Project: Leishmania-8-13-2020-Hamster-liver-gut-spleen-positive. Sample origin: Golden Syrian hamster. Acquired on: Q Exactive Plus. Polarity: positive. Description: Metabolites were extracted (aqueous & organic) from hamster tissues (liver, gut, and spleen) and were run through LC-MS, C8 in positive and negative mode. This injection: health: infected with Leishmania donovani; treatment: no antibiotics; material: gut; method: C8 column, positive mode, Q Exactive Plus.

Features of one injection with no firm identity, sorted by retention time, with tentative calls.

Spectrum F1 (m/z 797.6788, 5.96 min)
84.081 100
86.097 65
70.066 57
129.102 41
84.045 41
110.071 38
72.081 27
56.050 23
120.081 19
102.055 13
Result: Low-mass fragments fit 110.071 C5H8N3+, 86.097 C5H12N+, 84.081 C5H10N+, 84.045 C4H6NO+, 70.066 C4H8N+.

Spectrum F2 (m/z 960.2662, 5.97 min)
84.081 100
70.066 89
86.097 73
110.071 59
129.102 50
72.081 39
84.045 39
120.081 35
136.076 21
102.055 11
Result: Low-mass fragments fit 110.071 C5H8N3+, 86.097 C5H12N+, 84.081 C5H10N+, 72.081 C4H10N+, 70.066 C4H8N+.

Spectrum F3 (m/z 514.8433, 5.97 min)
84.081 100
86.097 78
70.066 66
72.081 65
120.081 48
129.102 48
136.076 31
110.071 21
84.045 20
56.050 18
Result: Low-mass fragments fit 120.081 C8H10N+, 86.097 C5H12N+, 84.081 C5H10N+, 72.081 C4H10N+, 70.066 C4H8N+.

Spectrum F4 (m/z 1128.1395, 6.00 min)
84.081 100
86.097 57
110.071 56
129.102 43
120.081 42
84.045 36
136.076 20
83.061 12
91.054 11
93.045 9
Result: Low-mass fragments fit 120.081 C8H10N+, 110.071 C5H8N3+, 86.097 C5H12N+, 84.081 C5H10N+, 84.045 C4H6NO+.

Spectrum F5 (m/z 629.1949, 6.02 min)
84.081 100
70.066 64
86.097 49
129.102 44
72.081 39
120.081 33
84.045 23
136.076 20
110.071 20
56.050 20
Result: Low-mass fragments fit 120.081 C8H10N+, 86.097 C5H12N+, 84.081 C5H10N+, 72.081 C4H10N+, 70.066 C4H8N+.

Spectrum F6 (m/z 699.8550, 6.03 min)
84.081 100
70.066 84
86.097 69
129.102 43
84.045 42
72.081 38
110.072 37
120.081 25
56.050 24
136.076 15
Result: Low-mass fragments fit 86.097 C5H12N+, 84.081 C5H10N+, 84.045 C4H6NO+, 72.081 C4H10N+, 70.066 C4H8N+.

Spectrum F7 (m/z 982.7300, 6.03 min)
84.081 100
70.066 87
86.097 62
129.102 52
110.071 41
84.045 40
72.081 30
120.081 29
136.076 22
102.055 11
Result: Low-mass fragments fit 110.071 C5H8N3+, 86.097 C5H12N+, 84.081 C5H10N+, 84.045 C4H6NO+, 70.066 C4H8N+.

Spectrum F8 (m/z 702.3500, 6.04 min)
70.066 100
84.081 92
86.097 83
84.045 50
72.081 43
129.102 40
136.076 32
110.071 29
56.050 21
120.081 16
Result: Low-mass fragments fit 86.097 C5H12N+, 84.081 C5H10N+, 84.045 C4H6NO+, 72.081 C4H10N+, 70.066 C4H8N+.
